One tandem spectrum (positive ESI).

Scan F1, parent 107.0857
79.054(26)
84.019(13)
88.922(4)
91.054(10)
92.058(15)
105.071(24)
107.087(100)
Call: Composition C8H11+; not identified further. This scan alone may not settle the call. RT = 294 s

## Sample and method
Species: Homo sapiens
Instrument: maXis 4G
Preparation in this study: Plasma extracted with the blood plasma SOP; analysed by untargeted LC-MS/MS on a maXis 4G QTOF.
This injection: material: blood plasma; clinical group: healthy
Data set: Nobel twin study blood plasma
Keywords: blood, serum, twins, NAFLD, Cirrhosis
Repository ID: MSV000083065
